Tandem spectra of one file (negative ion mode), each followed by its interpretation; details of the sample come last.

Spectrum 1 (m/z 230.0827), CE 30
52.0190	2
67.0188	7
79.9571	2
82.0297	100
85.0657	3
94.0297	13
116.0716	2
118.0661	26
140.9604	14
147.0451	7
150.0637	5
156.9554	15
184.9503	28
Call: C13H12NO3-; most likely C13H13NO3 as [M-H]-. No structure assigned. Estimated probability 0.86.
Peak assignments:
  147.0451 C9H7O2- (C4H5NO lost)
  118.0661 C8H8N-
  94.0297 C5H4NO-
  82.0297 C4H4NO-
  67.0188 C4H3O-

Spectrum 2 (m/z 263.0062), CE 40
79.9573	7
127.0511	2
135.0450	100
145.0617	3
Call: Formula candidates: C9H11O5S2- (score 0.51, explains 80%). The first would be C9H12O5S2 as [M-H]-. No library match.

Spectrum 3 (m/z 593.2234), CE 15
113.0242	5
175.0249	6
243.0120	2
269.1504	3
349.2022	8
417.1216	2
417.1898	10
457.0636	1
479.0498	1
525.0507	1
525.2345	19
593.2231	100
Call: Best ion formula, uncertain: C29H37O13-. Estimated probability 0.65.
Peak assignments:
  593.2231 C29H37O13- precursor
  417.1898 C23H29O7-
  417.1216 C21H21O9-
  349.2022 C20H29O5-
  175.0249 C6H7O6-
  113.0242 C5H5O3-

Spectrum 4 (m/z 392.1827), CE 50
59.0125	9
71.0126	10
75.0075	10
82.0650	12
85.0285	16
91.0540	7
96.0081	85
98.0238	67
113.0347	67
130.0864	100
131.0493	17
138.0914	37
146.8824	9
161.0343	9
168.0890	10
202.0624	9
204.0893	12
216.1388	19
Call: Best ion formula, uncertain: C19H26N3O6-. Estimated probability 0.69.
Ranked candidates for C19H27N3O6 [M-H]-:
  29% Asp-Phe-Ile, CCC(C)C(NC(=O)C(Cc1ccccc1)NC(=O)C(N)CC(=O)O)C(=O)O
  18% Asp-Phe-Leu, CC(C)CC(NC(=O)C(Cc1ccccc1)NC(=O)C(N)CC(=O)O)C(=O)O
  8% Asp-Leu-Phe, CC(C)CC(NC(=O)C(N)CC(=O)O)C(=O)NC(Cc1ccccc1)C(=O)O
  45% none of these
Peak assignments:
  216.1388 C14H18NO-
  204.0893 C8H14NO5-
  202.0624 C10H8N3O2-
  168.0890 C5H14NO5-
  138.0914 C8H12NO-
  131.0493 C9H7O-
  130.0864 C6H12NO2-
  113.0347 C4H5N2O2-
  98.0238 C4H4NO2-
  96.0081 C4H2NO2-
  85.0285 C4H5O2-
  82.0650 C5H8N-

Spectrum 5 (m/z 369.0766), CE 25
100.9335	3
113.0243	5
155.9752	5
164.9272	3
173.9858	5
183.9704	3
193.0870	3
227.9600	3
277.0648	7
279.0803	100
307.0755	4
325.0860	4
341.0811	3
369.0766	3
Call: Formula candidates: C15H17N2O7S- (score 0.86, explains 87%). Assuming C15H17N2O7S-: fragment formulas: 279.0803 C13H15N2O3S-, 277.0648 C13H13N2O3S-, 173.9858 C5H4NO4S-, 113.0243 C5H5O3-. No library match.

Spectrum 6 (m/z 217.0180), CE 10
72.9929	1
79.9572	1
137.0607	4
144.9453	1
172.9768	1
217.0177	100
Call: C8H9O5S-; most likely C8H10O5S as [M-H]-. No structure assigned. Class: Organic sulfuric acids and derivatives. Estimated probability 0.90.
Ranked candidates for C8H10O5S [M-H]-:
  18% Tyrosol 4-sulfate, O=S(=O)(O)Oc1ccc(CCO)cc1
  7% 3,6-dihydroxy-2,4-dimethylbenzenesulfonic acid, Cc1cc(O)c(S(=O)(=O)O)c(C)c1O
  3% 2-methoxy-4-methylphenol sulfate, COc1cc(C)ccc1OS(=O)(=O)O
  72% none of these
Peak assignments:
  217.0177 C8H9O5S- precursor
  137.0607 C8H9O2- (SO3 lost)
  72.9929 C2HO3-

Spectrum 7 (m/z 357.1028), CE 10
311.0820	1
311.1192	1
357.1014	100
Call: Best ion formula, uncertain: C16H21O7S-. A better scan would help confirm this.

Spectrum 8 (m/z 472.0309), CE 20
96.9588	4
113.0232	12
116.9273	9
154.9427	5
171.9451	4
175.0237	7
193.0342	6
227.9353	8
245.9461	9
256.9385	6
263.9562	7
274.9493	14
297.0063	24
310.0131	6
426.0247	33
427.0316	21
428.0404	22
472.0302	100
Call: Neutral losses: CO2 to 428.0404, CH2O2 to 426.0247. No formula scored well. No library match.

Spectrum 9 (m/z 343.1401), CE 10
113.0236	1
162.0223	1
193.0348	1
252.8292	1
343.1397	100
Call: Best ion formula, uncertain: C16H23O8-. Estimated probability 0.72.
Peak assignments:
  343.1397 C16H23O8- precursor
  193.0348 C6H9O7-
  113.0236 C5H5O3-

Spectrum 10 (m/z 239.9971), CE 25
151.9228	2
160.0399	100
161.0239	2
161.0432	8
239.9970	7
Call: C9H6NO5S-; most likely C9H7NO5S as [M-H]-. No structure assigned. Estimated probability 0.79.
Peak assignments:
  239.9970 C9H6NO5S- precursor
  160.0399 C9H6NO2- (SO3 lost)

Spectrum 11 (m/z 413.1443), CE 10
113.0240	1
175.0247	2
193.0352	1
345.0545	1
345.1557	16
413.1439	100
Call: Small ions: 113.0240 C5H5O3-. Formula candidates: C19H25O10- (score 0.39, explains 90%). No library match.

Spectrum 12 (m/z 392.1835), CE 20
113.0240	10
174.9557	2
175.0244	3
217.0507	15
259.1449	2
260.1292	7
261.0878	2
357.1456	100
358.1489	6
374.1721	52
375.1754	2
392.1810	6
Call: Tentatively Asp-Ile-Phe, CCC(C)C(NC(=O)C(N)CC(=O)O)C(=O)NC(Cc1ccccc1)C(=O)O or a related isomer (C19H27N3O6, [M-H]-). Estimated probability 0.51.
Peak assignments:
  392.1810 C19H26N3O6- precursor
  374.1721 C19H24N3O5- (H2O lost)
  357.1456 C19H21N2O5- (H2O + NH3 lost)
  260.1292 C15H18NO3-
  217.0507 C12H9O4-
  113.0240 C5H5O3-

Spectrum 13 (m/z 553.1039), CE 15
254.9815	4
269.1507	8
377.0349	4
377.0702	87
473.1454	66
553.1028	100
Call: Neutral losses: SO3 to 473.1454, C6H8O6 to 377.0702. Formula candidates: C24H27O11P2- (score 0.28, explains 100%). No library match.

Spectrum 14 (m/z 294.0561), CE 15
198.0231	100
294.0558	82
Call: Tentatively Acetyl-sulfamethoxazole, CC(=O)Nc1ccc(S(=O)(=O)Nc2cc(C)on2)cc1 or a related isomer (C12H13N3O4S, [M-H]-). Estimated probability 0.67.
Ranked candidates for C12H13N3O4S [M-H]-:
  49% Acetyl-sulfamethoxazole, CC(=O)Nc1ccc(S(=O)(=O)Nc2cc(C)on2)cc1
  51% none of these
Peak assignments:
  294.0558 C12H12N3O4S- precursor
  198.0231 C8H8NO3S- (C4H4N2O lost)

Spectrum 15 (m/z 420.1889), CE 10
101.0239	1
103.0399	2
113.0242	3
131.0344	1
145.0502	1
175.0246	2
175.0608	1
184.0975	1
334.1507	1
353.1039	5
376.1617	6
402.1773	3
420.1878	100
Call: Neutral losses: H2O to 402.1773. Small ions: 113.0242 C5H5O3-, 103.0399 C4H7O3-. Often a marker: 113.0242 (hexuronic acid or hexose fragment); isomers are possible. No formula scored well. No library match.

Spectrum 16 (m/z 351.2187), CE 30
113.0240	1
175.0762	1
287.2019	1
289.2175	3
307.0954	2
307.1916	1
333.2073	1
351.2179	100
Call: C20H31O5-; most likely C20H32O5 as [M-H]-. No structure assigned. Estimated probability 0.84.
Peak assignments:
  351.2179 C20H31O5- precursor
  333.2073 C20H29O4- (H2O lost)
  307.1916 C18H27O4- (C2H4O lost)
  289.2175 C19H29O2- (CH2O3 lost)
  287.2019 C19H27O2- (CH2O2 + H2O lost)
  175.0762 C11H11O2-
  113.0240 C5H5O3-

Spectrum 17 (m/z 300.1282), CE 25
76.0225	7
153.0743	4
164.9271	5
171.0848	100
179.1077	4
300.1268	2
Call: C14H22NO4S-; most likely C14H23NO4S as [M-H]-. No structure assigned. Estimated probability 0.85.
Peak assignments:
  300.1268 C14H22NO4S- precursor
  171.0848 C9H15OS-
  153.0743 C9H13S-
  76.0225 C2H6NS-

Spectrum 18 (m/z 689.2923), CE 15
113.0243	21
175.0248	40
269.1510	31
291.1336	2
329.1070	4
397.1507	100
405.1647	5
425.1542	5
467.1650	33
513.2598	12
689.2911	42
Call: Neutral losses: C6H8O6 to 513.2598. Small ions: 113.0243 C5H5O3-. Often a marker: 113.0243 (hexuronic acid or hexose fragment); isomers are possible. No formula scored well. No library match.

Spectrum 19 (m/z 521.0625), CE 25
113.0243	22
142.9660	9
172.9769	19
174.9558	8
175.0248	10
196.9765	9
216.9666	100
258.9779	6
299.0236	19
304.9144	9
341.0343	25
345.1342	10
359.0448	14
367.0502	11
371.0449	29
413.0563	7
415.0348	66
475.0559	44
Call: Neutral losses: CH2O2 to 475.0559. Small ions: 113.0243 C5H5O3-. Often a marker: 113.0243 (hexuronic acid or hexose fragment); isomers are possible. Formula candidates: C21H23Cl2O11- (score 0.10, explains 96%). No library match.

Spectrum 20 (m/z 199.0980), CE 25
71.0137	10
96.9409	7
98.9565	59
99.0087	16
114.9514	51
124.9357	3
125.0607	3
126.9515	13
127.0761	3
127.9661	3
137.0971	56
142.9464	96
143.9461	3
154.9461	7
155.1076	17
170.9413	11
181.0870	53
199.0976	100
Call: Best ion formula, uncertain: C10H15O4-.

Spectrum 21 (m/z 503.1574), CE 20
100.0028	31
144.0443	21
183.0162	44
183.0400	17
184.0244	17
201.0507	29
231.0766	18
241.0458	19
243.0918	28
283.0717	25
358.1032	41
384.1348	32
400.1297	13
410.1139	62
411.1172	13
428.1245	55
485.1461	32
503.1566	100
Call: Neutral losses: H2O to 485.1461, C2H5NO2 to 428.1245. Small ions: 100.0028 C3H2NO3-. Formula candidates: C26H23N4O7- (score 0.20, explains 97%). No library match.

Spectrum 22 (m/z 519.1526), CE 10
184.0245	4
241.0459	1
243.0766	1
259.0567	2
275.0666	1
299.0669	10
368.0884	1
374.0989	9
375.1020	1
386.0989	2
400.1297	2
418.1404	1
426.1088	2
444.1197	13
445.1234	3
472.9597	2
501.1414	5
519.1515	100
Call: Neutral losses: H2O to 501.1414, C2H5NO2 to 444.1197. No formula scored well. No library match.

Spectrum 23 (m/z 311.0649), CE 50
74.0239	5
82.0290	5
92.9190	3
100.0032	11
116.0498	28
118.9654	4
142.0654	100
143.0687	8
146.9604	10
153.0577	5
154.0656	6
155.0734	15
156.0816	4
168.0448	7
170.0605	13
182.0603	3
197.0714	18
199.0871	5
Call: Small ions: 100.0032 C3H2NO3-, 74.0239 C2H4NO2-. Formula candidates: C14H10F3N2O3- (score 0.24, explains 85%). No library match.

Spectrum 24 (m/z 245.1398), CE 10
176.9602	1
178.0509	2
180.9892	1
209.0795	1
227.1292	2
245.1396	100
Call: Best ion formula, uncertain: C12H21O5-.

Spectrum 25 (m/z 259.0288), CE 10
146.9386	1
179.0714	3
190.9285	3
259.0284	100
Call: Best ion formula, uncertain: C10H11O6S-.

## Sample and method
Species named by the depositors: Homo sapiens
Data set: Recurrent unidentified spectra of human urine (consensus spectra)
